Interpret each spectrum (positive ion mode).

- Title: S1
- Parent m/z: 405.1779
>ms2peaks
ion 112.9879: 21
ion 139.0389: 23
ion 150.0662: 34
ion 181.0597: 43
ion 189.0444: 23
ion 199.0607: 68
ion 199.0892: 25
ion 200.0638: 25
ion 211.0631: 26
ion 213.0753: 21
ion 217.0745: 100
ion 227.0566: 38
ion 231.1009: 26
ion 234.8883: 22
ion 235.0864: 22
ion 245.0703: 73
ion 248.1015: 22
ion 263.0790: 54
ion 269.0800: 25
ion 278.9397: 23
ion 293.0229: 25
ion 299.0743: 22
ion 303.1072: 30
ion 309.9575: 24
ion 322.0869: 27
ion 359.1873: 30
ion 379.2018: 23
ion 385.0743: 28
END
Formula candidates: C19H25N4O6+, score 0.17. Observed at 1.3 min.

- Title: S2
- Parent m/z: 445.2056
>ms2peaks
ion 85.9448: 7
ion 111.0425: 7
ion 135.0867: 8
ion 161.1354: 7
ion 173.0950: 7 C12H13O+
ion 183.1239: 8
ion 187.1107: 22 C13H15O+
ion 201.1301: 8
ion 202.1317: 8
ion 203.1114: 18
ion 204.1139: 11
ion 207.1016: 10 C12H15O3+
ion 209.0776: 9
ion 211.1140: 9 C15H15O+
ion 229.1282: 9
ion 231.0132: 8 C8H7O8+
ion 233.0745: 8
ion 241.1054: 8 C12H17O5+
ion 247.1373: 17
ion 257.1176: 8
ion 259.0456: 9 C10H11O8+
ion 265.1419: 100 C15H21O4+
ion 266.1480: 13
ion 267.1602: 13 C15H23O4+
ion 283.1570: 10 C15H23O5+
ion 343.0850: 8
ion 363.1380: 9
ion 366.2324: 8
END
Tentative composition C21H33O10+. Confidence 0.59. Observed at 2.2 min.
Candidates for C21H32O10 [M+H]+, with the chance of each: dihydrophaseic acid 4-O-glucoside, CC(C=CC1(O)C2(C)COC1(C)CC(OC1OC(CO)C(O)C(O)C1O)C2)=CC(=O)O (0.10); something else (0.90)

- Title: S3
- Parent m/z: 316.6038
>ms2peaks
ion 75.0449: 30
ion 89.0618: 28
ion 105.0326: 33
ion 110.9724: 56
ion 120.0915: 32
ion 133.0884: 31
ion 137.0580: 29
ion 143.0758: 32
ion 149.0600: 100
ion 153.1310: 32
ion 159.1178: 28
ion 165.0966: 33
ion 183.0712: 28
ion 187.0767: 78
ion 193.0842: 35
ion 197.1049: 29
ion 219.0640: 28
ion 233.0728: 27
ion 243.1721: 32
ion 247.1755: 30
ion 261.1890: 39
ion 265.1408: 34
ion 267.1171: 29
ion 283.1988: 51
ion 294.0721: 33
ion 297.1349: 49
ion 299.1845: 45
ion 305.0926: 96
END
Fragments with one fitting formula: 75.0449 C3H7O2+. Observed at 3.0 min.

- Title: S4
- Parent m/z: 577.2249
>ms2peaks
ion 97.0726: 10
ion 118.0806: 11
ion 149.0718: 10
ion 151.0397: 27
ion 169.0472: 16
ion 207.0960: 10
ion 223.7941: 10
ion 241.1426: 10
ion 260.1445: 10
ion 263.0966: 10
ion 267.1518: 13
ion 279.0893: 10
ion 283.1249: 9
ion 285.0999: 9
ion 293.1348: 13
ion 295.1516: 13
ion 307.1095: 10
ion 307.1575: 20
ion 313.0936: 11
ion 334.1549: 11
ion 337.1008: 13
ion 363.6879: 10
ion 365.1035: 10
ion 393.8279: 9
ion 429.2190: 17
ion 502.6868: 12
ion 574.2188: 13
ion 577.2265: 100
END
Tentative composition C27H38NaO12+. Another ion of the same compound would help confirm this. Observed at 3.1 min.

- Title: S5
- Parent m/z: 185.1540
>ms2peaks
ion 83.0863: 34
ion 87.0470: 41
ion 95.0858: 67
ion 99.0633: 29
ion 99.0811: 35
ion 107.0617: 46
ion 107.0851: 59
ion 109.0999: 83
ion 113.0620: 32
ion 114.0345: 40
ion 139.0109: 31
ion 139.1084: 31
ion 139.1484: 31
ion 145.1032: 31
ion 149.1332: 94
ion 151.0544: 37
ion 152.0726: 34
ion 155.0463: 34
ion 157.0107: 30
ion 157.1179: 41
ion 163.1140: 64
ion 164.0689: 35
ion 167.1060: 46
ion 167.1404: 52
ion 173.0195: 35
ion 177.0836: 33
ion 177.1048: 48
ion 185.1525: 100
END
Ion formula C11H21O2+; adduct and structure open. Much of the strong signal is not assigned to this ion. Observed at 3.3 min.

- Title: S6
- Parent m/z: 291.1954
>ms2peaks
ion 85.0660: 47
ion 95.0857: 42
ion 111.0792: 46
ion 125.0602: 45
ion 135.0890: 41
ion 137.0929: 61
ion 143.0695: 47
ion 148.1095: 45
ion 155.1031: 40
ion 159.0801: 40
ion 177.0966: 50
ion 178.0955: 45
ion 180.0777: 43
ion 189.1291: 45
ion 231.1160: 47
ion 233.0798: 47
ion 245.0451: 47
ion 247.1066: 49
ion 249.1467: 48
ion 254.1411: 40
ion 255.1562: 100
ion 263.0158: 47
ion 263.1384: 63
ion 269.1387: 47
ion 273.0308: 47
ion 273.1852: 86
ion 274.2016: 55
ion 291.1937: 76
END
Tentative composition C18H27O3+. Much of the strong signal is not assigned to this ion. Observed at 3.7 min.

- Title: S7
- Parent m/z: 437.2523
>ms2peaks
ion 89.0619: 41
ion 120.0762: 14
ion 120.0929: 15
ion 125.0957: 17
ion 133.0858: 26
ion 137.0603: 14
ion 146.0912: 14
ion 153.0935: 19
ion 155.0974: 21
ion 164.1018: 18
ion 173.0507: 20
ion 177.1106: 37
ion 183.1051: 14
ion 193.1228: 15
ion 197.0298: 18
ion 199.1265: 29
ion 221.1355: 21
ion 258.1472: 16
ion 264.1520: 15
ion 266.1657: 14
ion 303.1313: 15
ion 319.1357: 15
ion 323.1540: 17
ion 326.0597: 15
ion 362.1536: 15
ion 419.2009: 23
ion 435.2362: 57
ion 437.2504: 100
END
Tentative composition C22H38NaO7+. This spectrum alone may not be enough to confirm it. Observed at 3.8 min.

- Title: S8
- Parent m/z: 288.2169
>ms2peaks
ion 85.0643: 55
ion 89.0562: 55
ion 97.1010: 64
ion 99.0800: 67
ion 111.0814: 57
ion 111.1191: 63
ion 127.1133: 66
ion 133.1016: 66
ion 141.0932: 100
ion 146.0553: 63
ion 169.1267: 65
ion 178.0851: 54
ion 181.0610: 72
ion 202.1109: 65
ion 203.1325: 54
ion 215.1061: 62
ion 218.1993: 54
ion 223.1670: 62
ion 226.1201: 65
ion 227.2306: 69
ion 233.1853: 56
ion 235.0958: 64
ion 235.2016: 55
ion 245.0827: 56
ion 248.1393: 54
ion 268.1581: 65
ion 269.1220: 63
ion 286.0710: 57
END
Tentative composition C15H30NO4+. Much of the strong signal is not assigned to this ion. Observed at 4.6 min.

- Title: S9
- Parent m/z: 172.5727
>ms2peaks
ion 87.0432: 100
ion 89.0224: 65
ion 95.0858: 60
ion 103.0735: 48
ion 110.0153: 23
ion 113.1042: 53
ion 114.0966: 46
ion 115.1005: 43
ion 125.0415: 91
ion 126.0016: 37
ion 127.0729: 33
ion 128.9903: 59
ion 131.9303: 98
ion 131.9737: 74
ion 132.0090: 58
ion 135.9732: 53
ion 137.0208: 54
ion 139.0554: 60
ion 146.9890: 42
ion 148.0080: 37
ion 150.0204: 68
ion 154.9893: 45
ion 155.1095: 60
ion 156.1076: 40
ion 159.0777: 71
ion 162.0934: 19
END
No annotation. Observed at 5.0 min.

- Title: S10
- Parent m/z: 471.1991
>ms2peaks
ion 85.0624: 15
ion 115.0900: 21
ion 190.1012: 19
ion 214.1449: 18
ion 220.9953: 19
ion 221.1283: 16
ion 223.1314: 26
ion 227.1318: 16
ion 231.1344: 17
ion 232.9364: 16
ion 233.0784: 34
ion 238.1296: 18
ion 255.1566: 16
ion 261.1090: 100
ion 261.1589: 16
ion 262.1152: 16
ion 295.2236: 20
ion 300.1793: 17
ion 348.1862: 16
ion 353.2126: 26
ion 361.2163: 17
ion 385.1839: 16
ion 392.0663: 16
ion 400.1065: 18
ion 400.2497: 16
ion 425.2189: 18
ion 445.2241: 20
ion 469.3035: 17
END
No confident match or formula. Observed at 5.0 min.

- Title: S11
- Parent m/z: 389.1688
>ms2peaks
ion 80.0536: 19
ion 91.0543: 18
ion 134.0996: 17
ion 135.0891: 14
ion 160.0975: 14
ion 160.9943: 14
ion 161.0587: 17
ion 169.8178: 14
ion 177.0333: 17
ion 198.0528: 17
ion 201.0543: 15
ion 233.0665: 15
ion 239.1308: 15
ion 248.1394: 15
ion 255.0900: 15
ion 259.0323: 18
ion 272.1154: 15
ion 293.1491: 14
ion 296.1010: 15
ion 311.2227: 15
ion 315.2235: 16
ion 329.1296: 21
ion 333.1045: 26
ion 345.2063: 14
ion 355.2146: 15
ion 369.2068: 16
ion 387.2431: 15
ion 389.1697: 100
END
Tentative composition C16H31NaO7P+. Another ion of the same compound would help confirm this. Observed at 5.3 min.

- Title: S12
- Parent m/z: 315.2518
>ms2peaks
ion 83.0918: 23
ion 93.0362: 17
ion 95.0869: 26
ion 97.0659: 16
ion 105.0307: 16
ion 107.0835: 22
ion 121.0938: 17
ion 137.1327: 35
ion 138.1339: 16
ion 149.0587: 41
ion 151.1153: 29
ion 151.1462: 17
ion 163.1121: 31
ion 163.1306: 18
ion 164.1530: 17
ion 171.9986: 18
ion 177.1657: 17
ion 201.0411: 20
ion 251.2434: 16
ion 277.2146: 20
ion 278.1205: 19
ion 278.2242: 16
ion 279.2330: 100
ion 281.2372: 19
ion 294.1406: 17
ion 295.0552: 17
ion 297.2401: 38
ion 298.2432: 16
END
Ion formula C18H35O4+; adduct and structure open. A better scan would help confirm this. Much of the strong signal is not assigned to this ion. Observed at 5.3 min.

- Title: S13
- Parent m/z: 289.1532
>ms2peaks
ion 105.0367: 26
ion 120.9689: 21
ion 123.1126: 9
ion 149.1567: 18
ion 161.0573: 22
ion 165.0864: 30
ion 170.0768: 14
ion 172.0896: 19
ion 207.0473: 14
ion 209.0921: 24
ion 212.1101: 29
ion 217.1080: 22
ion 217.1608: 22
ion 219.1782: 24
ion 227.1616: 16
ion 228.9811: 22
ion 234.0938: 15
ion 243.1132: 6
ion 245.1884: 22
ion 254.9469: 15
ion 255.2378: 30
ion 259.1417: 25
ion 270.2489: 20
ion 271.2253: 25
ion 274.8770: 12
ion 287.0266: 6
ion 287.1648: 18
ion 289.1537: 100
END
Tentative composition C12H27NaO4P+. Another ion of the same compound would help confirm this. Much of the strong signal is not assigned to this ion. Observed at 5.9 min.

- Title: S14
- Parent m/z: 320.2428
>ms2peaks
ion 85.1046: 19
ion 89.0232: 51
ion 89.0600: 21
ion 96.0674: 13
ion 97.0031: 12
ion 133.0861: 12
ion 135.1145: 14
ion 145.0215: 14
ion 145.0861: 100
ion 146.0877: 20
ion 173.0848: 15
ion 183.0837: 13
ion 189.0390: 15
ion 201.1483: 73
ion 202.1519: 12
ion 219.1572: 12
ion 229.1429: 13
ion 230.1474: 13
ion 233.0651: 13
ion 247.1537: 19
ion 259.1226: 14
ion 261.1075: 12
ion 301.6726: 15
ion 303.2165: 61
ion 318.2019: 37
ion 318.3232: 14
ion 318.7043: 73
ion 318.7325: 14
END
Ion formula C16H34NO5+; adduct and structure open. A better scan would help confirm this. Observed at 6.9 min.

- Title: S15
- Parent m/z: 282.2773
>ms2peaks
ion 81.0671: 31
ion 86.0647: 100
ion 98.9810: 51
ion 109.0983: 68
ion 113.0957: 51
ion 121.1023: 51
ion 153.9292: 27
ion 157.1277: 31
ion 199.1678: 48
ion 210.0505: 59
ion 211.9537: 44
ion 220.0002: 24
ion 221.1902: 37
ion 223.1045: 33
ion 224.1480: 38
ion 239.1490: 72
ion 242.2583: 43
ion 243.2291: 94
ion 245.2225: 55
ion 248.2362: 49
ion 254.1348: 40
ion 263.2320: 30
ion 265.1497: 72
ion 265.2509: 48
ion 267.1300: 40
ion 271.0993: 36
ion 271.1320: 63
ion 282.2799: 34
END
Tentative composition C18H36NO+. A better scan would help confirm this. Much of the strong signal is not assigned to this ion. Observed at 7.4 min.

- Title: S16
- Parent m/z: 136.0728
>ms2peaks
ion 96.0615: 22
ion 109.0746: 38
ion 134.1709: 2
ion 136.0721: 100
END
Tentative composition C6H11NNaO+. A better scan would help confirm this. Observed at 7.5 min.

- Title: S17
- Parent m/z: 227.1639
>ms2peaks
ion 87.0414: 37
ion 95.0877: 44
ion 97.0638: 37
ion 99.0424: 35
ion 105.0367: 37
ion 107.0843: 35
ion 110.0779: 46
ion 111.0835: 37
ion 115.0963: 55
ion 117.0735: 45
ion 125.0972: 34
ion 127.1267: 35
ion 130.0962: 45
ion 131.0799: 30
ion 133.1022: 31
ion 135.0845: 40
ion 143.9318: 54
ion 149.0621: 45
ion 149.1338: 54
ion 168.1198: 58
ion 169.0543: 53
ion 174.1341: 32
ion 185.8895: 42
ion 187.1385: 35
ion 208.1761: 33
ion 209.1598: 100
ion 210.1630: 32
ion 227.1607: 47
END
Fragments with one fitting formula: 149.1338 C11H17+. Observed at 7.8 min.

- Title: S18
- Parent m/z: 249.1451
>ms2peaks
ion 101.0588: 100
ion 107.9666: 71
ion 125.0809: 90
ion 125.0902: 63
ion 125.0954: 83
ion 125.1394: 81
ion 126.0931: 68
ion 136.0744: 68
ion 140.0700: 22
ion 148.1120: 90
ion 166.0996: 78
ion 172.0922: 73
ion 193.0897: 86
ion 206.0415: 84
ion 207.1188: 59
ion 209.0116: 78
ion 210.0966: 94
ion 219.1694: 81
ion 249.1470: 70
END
Tentative composition C10H21N2O5+. Another ion of the same compound would help confirm this. Observed at 8.0 min.

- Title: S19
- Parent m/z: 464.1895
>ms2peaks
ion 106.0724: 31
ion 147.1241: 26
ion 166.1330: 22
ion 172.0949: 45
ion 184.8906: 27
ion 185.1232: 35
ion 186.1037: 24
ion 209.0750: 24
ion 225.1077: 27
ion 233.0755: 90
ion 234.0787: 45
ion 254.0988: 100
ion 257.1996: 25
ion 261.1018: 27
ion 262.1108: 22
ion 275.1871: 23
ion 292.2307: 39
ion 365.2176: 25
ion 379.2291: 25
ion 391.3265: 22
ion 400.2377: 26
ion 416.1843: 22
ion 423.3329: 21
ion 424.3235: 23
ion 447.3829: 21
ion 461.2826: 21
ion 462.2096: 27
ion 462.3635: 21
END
Mass differences fit CH4S to 416.1843. Fragments with one fitting formula: 147.1241 C5H15N4O+. Observed at 8.2 min.

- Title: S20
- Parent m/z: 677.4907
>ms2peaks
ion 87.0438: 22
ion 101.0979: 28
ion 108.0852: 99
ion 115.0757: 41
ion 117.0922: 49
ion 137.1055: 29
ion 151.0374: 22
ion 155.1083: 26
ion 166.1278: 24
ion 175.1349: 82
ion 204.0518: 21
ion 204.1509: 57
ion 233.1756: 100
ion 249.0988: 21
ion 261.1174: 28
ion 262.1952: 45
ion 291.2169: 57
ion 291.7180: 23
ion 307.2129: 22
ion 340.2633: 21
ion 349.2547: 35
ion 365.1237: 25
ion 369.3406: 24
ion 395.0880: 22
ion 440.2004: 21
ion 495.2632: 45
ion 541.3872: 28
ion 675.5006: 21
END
Fragments with one fitting formula: 155.1083 C9H15O2+, 117.0922 C6H13O2+, 87.0438 C4H7O2+. Observed at 8.3 min.

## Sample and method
Organism or sample type: Homo sapiens
Instrument: maXis (Bruker Daltonics maXis series)
Preparation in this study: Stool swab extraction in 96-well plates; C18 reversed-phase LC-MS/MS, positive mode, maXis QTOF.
Material: human stool
Dataset: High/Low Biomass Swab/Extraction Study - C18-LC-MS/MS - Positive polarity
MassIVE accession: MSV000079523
